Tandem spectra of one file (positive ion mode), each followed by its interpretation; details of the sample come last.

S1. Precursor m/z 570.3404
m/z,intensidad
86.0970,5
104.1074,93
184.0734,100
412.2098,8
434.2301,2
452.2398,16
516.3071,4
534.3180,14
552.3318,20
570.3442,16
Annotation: A weak lead: LPC 18:1;O3, C26H52NO10P, [M+H]+. Observed at 312 s.
Annotated peaks: 570.3442 C26H53NO10P+ (precursor); 552.3318 C26H51NO9P+; 534.3180 C26H49NO8P+; 452.2398 C20H39NO8P+; 412.2098 C17H35NO8P+; 184.0734 C5H15NO4P+; 104.1074 C5H14NO+; 86.0970 C5H12N+

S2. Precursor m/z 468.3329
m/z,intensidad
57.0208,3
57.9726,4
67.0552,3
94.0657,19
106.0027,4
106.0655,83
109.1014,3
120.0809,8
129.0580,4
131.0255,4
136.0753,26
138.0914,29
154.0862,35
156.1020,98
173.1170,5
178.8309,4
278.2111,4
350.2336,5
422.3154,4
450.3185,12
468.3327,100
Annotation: Formula candidates: C26H46NO6+ (78% of fragment height). If right, neutral C26H45NO6, [M+H]+. Assuming C26H46NO6+: peaks explained: 350.2336 C20H32NO4+, 278.2111 C17H28NO2+, 173.1170 C9H17O3+, 156.1020 C8H14NO2+, 154.0862 C8H12NO2+, 138.0914 C8H12NO+, 136.0753 C8H10NO+, 120.0809 C8H10N+, 106.0655 C7H8N+, 94.0657 C6H8N+. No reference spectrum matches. Observed at 329 s.

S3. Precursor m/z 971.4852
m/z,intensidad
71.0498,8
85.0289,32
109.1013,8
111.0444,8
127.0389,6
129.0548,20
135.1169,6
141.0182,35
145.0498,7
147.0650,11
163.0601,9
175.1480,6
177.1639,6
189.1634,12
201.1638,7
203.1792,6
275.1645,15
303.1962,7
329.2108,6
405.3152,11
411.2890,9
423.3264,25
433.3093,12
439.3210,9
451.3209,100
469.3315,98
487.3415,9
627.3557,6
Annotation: [M+H]+ of C48H74O20; a weak lead is CC1OC(OC2C(OC3C(OC4CCC5(C)C(CCC6(C)C5CC=C5C7CC(C)(C(=O)O)CC(=O)C7(C)CCC56C)C4(C)CO)OC(C(=O)O)C(O)C3O)OC(CO)C(O)C2O)C(O)C(O)C1O or something close to it. Observed at 330 s.
Annotated peaks: 627.3557 C36H51O9+; 487.3415 C30H47O5+; 469.3315 C30H45O4+; 451.3209 C30H43O3+; 439.3210 C29H43O3+; 433.3093 C30H41O2+; 423.3264 C29H43O2+; 411.2890 C27H39O3+; 405.3152 C29H41O+; 329.2108 C21H29O3+; 303.1962 C19H27O3+; 275.1645 C17H23O3+; 203.1792 C15H23+; 201.1638 C15H21+; 189.1634 C14H21+; 177.1639 C13H21+; 175.1480 C13H19+; 163.0601 C6H11O5+; 147.0650 C6H11O4+; 145.0498 C6H9O4+; 141.0182 C6H5O4+; 135.1169 C10H15+; 129.0548 C6H9O3+; 127.0389 C6H7O3+; 111.0444 C6H7O2+; 109.1013 C8H13+; 85.0289 C4H5O2+; 71.0498 C4H7O+

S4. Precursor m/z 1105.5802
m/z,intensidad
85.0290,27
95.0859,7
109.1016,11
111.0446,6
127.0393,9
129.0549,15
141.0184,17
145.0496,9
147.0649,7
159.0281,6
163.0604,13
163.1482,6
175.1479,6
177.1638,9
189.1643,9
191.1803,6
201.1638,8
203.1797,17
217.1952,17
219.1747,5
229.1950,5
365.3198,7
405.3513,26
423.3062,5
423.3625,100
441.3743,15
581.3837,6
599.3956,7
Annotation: Likely formula C54H88O23 ([M+H]+, ion C54H89O23+). Observed at 320 s.
Annotated peaks: 441.3743 C30H49O2+; 423.3625 C30H47O+; 423.3062 C32H39+; 405.3513 C30H45+; 365.3198 C27H41+; 229.1950 C17H25+; 219.1747 C15H23O+; 217.1952 C16H25+; 203.1797 C15H23+; 201.1638 C15H21+; 191.1803 C14H23+; 189.1643 C14H21+; 177.1638 C13H21+; 175.1479 C13H19+; 163.1482 C12H19+; 163.0604 C6H11O5+; 159.0281 C6H7O5+; 147.0649 C6H11O4+; 145.0496 C6H9O4+; 141.0184 C6H5O4+; 129.0549 C6H9O3+; 127.0393 C6H7O3+; 111.0446 C6H7O2+; 109.1016 C8H13+; 95.0859 C7H11+; 85.0290 C4H5O2+
Structure candidates for C54H88O23 [M+H]+, most likely first: Primulic acid, CC1OC(OC2C(OC3CCC4(C)C(CCC5(C)C4CC=C4C6CC(C)(C)CCC6(CO)C(O)CC45C)C3(C)C)OC(C(=O)O)C(OC3OC(COC4OC(CO)C(O)C(O)C4O)C(O)C(O)C3O)C2O)C(O)C(O)C1O: 26%; CC1OC(OC2C(OC3OC(CO)C(O)C(O)C3OC3OC(CO)C(O)C(O)C3O)OC(C(=O)OC3CCC4(C)C(CCC5(C)C4CC=C4C6CC(C)(C)CCC6(CO)C(O)CC45C)C3(C)C)C(O)C2O)C(O)C(O)C1O: 6%; other: 68%

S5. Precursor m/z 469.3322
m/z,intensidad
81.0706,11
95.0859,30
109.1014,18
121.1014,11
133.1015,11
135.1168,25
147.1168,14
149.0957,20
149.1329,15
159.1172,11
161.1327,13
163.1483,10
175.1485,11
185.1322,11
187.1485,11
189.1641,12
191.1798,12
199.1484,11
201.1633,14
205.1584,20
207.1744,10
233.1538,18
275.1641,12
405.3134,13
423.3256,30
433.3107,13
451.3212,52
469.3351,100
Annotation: Losses from the precursor: H2O to 451.3212, 2 H2O to 433.3107, CH2O2 to 423.3256. By mass alone: 163.1483 C12H19+, 161.1327 C12H17+, 159.1172 C12H15+, 147.1168 C11H15+, 135.1168 C10H15+, 133.1015 C10H13+, 121.1014 C9H13+, 109.1014 C8H13+, 95.0859 C7H11+, 81.0706 C6H9+. No formula scored well. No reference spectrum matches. Observed at 331 s.

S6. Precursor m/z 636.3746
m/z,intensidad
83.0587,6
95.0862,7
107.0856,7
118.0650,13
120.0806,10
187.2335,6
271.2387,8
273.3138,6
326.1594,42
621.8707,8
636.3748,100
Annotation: By mass alone: 120.0806 C8H10N+, 118.0650 C8H8N+, 107.0856 C8H11+, 95.0862 C7H11+. No formula scored well. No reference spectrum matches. Observed at 325 s.

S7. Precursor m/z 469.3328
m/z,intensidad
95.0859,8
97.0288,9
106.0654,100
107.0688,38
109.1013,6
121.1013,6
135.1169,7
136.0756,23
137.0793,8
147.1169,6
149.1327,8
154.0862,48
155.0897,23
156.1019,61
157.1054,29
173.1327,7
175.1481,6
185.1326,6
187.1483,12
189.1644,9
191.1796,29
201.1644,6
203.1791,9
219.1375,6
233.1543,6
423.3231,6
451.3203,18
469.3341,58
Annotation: Ion formula C30H45O4+; adduct and structure open. This scan alone may not settle the call. Some main peaks are unassigned, so the spectrum may be mixed. Observed at 318 s.

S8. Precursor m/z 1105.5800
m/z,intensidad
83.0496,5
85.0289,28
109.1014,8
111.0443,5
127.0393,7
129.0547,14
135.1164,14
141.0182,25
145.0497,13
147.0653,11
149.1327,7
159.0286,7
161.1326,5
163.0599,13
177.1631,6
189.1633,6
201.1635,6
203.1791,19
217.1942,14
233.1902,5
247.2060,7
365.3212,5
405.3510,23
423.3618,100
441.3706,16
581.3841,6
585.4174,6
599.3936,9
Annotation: Likely formula C54H88O23 ([M+H]+, ion C54H89O23+). Observed at 324 s.
Annotated peaks: 423.3618 C30H47O+; 405.3510 C30H45+; 365.3212 C27H41+; 247.2060 C17H27O+; 233.1902 C16H25O+; 217.1942 C16H25+; 203.1791 C15H23+; 201.1635 C15H21+; 189.1633 C14H21+; 177.1631 C13H21+; 163.0599 C6H11O5+; 161.1326 C12H17+; 159.0286 C6H7O5+; 147.0653 C6H11O4+; 145.0497 C6H9O4+; 141.0182 C6H5O4+; 135.1164 C10H15+; 129.0547 C6H9O3+; 127.0393 C6H7O3+; 111.0443 C6H7O2+; 109.1014 C8H13+; 85.0289 C4H5O2+; 83.0496 C5H7O+
Structure candidates for C54H88O23 [M+H]+, most likely first: Primulic acid, CC1OC(OC2C(OC3CCC4(C)C(CCC5(C)C4CC=C4C6CC(C)(C)CCC6(CO)C(O)CC45C)C3(C)C)OC(C(=O)O)C(OC3OC(COC4OC(CO)C(O)C(O)C4O)C(O)C(O)C3O)C2O)C(O)C(O)C1O: 26%; CC1OC(OC2C(OC3OC(CO)C(O)C(O)C3OC3OC(CO)C(O)C(O)C3O)OC(C(=O)OC3CCC4(C)C(CCC5(C)C4CC=C4C6CC(C)(C)CCC6(CO)C(O)CC45C)C3(C)C)C(O)C2O)C(O)C(O)C1O: 6%; other: 68%

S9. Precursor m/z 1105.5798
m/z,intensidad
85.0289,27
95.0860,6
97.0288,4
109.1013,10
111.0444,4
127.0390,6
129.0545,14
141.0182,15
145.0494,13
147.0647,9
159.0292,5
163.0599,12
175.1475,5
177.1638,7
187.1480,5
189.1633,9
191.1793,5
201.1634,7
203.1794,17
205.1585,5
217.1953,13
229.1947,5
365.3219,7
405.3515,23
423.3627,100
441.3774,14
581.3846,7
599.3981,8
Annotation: Likely formula C54H88O23 ([M+H]+, ion C54H89O23+). Observed at 320 s.
Annotated peaks: 423.3627 C30H47O+; 405.3515 C30H45+; 365.3219 C27H41+; 229.1947 C17H25+; 217.1953 C16H25+; 205.1585 C14H21O+; 203.1794 C15H23+; 201.1634 C15H21+; 191.1793 C14H23+; 189.1633 C14H21+; 187.1480 C14H19+; 177.1638 C13H21+; 175.1475 C13H19+; 163.0599 C6H11O5+; 159.0292 C6H7O5+; 147.0647 C6H11O4+; 145.0494 C6H9O4+; 141.0182 C6H5O4+; 129.0545 C6H9O3+; 127.0390 C6H7O3+; 111.0444 C6H7O2+; 109.1013 C8H13+; 97.0288 C5H5O2+; 95.0860 C7H11+; 85.0289 C4H5O2+
Structure candidates for C54H88O23 [M+H]+, most likely first: Primulic acid, CC1OC(OC2C(OC3CCC4(C)C(CCC5(C)C4CC=C4C6CC(C)(C)CCC6(CO)C(O)CC45C)C3(C)C)OC(C(=O)O)C(OC3OC(COC4OC(CO)C(O)C(O)C4O)C(O)C(O)C3O)C2O)C(O)C(O)C1O: 26%; CC1OC(OC2C(OC3OC(CO)C(O)C(O)C3OC3OC(CO)C(O)C(O)C3O)OC(C(=O)OC3CCC4(C)C(CCC5(C)C4CC=C4C6CC(C)(C)CCC6(CO)C(O)CC45C)C3(C)C)C(O)C2O)C(O)C(O)C1O: 6%; other: 68%

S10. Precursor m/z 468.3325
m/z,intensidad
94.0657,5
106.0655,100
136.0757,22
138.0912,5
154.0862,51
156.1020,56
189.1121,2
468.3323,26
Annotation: Formula candidates: C26H46NO6+ (100% of fragment height). If right, neutral C26H45NO6, [M+H]+. Assuming C26H46NO6+: main product ions: 156.1020 C8H14NO2+, 154.0862 C8H12NO2+, 138.0912 C8H12NO+, 136.0757 C8H10NO+, 106.0655 C7H8N+, 94.0657 C6H8N+. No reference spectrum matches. Observed at 319 s.

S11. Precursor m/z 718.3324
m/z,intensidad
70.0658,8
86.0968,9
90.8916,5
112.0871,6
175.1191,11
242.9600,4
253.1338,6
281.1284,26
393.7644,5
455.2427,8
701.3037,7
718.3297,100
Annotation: By mass alone: 112.0871 C5H10N3+, 86.0968 C5H12N+, 70.0658 C4H8N+. No formula scored well. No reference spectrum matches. Observed at 315 s.

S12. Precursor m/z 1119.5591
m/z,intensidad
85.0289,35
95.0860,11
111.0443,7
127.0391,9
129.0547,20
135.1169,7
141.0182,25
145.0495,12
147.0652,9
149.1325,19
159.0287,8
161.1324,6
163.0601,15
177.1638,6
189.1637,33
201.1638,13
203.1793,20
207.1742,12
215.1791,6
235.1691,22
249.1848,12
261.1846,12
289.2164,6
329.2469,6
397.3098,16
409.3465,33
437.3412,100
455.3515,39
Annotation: [M+H]+ of C54H86O24; a weak lead is Lablaboside B, CC1OC(OC2C(OC3C(OC4CCC5(C)C(CCC6(C)C5CC=C5C7CC(C)(C)CCC7(C(=O)OC7OC(CO)C(O)C(O)C7O)CCC56C)C4(C)CO)OC(C(=O)O)C(O)C3O)OC(CO)C(O)C2O)C(O)C(O)C1O or something close to it. Observed at 330 s.
Annotated peaks: 455.3515 C30H47O3+; 437.3412 C30H45O2+; 409.3465 C29H45O+; 397.3098 C27H41O2+; 329.2469 C22H33O2+; 289.2164 C19H29O2+; 261.1846 C17H25O2+; 249.1848 C16H25O2+; 235.1691 C15H23O2+; 215.1791 C16H23+; 207.1742 C14H23O+; 203.1793 C15H23+; 201.1638 C15H21+; 189.1637 C14H21+; 177.1638 C13H21+; 163.0601 C6H11O5+; 161.1324 C12H17+; 159.0287 C6H7O5+; 147.0652 C6H11O4+; 145.0495 C6H9O4+; 141.0182 C6H5O4+; 135.1169 C10H15+; 129.0547 C6H9O3+; 127.0391 C6H7O3+; 111.0443 C6H7O2+; 95.0860 C7H11+; 85.0289 C4H5O2+

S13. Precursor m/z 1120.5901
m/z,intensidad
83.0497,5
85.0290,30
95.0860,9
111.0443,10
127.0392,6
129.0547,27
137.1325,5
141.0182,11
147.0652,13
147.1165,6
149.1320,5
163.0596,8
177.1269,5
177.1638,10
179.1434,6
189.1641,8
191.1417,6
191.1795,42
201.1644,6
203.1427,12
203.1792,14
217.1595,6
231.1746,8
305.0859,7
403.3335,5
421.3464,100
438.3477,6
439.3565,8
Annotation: [M+NH4]+ of C54H86O23; a weak lead is CC1OC(OC2C(CO)OC(OC(=O)C34CCC(C)(C)CC3C3=CCC5C6(C)CCC(OC7OC(C(=O)O)C(O)C(O)C7OC7OC(CO)C(O)C(O)C7O)C(C)(C)C6CCC5(C)C3(C)CC4)C(O)C2O)C(O)C(O)C1O or something close to it. Observed at 311 s.
Annotated peaks: 439.3565 C30H47O2+; 421.3464 C30H45O+; 305.0859 C12H17O9+; 231.1746 C16H23O+; 217.1595 C15H21O+; 203.1792 C15H23+; 203.1427 C14H19O+; 201.1644 C15H21+; 191.1795 C14H23+; 189.1641 C14H21+; 179.1434 C12H19O+; 177.1638 C13H21+; 177.1269 C12H17O+; 163.0596 C6H11O5+; 147.1165 C11H15+; 147.0652 C6H11O4+; 141.0182 C6H5O4+; 137.1325 C10H17+; 129.0547 C6H9O3+; 127.0392 C6H7O3+; 111.0443 C6H7O2+; 95.0860 C7H11+; 85.0290 C4H5O2+; 83.0497 C5H7O+

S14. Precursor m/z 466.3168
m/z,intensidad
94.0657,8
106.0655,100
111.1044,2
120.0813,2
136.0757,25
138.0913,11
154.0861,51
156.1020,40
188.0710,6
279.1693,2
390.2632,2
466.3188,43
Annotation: Formula candidates: C26H44NO6+ (84% of fragment height). If right, neutral C26H43NO6, [M+H]+. Assuming C26H44NO6+: fragments: 188.0710 C11H10NO2+, 156.1020 C8H14NO2+, 154.0861 C8H12NO2+, 138.0913 C8H12NO+, 136.0757 C8H10NO+, 106.0655 C7H8N+, 94.0657 C6H8N+. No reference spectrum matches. Observed at 317 s.

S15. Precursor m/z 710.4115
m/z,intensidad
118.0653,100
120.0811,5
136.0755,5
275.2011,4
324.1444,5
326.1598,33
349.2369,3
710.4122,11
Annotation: Formula candidates: C37H60NO12+ (80% of fragment height). If right, neutral C37H56O12, [M+NH4]+. Assuming C37H60NO12+: peaks explained: 326.1598 C16H24NO6+, 324.1444 C16H22NO6+. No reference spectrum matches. Observed at 326 s.

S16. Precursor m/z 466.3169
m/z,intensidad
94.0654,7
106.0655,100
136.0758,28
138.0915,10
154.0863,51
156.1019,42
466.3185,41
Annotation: Formula candidates: C26H44NO6+ (82% of fragment height). If right, neutral C26H43NO6, [M+H]+. Assuming C26H44NO6+: fragment formulas: 156.1019 C8H14NO2+, 154.0863 C8H12NO2+, 138.0915 C8H12NO+, 136.0758 C8H10NO+, 106.0655 C7H8N+, 94.0654 C6H8N+. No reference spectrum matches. Observed at 316 s.

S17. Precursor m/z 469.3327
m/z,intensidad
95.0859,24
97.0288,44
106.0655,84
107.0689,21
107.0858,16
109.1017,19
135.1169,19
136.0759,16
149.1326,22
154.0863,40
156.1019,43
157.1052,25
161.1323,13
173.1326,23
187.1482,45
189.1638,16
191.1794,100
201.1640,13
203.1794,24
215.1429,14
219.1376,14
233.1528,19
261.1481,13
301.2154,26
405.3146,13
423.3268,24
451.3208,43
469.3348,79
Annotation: Losses from the precursor: CH2O2 to 423.3268. By mass alone: 173.1326 C13H17+, 161.1323 C12H17+, 154.0863 C8H12NO2+, 136.0759 C8H10NO+, 135.1169 C10H15+, 109.1017 C8H13+, 107.0858 C8H11+, 106.0655 C7H8N+, 97.0288 C5H5O2+, 95.0859 C7H11+. No formula scored well. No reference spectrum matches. Observed at 318 s.

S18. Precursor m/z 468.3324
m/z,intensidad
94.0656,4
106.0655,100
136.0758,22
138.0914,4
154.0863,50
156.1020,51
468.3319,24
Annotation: Formula candidates: C26H46NO6+ (100% of fragment height). If right, neutral C26H45NO6, [M+H]+. Assuming C26H46NO6+: assigned ions: 156.1020 C8H14NO2+, 154.0863 C8H12NO2+, 136.0758 C8H10NO+, 106.0655 C7H8N+, 94.0656 C6H8N+. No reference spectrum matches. Observed at 320 s.

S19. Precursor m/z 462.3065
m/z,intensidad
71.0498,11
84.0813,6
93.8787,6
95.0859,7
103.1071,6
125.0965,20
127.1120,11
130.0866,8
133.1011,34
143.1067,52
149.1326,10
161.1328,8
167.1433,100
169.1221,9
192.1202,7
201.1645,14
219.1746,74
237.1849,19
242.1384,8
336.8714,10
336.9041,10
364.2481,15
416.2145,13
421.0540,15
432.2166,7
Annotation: Likely formula C23H40O8 ([M+NH4]+, ion C23H44NO8+). Observed at 312 s.
Annotated peaks: 364.2481 C21H34NO4+; 242.1384 C12H20NO4+; 237.1849 C15H25O2+; 219.1746 C15H23O+; 201.1645 C15H21+; 169.1221 C10H17O2+; 167.1433 C11H19O+; 161.1328 C12H17+; 143.1067 C8H15O2+; 133.1011 C10H13+; 127.1120 C8H15O+; 125.0965 C8H13O+; 95.0859 C7H11+; 71.0498 C4H7O+

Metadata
Species: Crotalaria sagittalis
Acquired on: Orbitrap Fusion
This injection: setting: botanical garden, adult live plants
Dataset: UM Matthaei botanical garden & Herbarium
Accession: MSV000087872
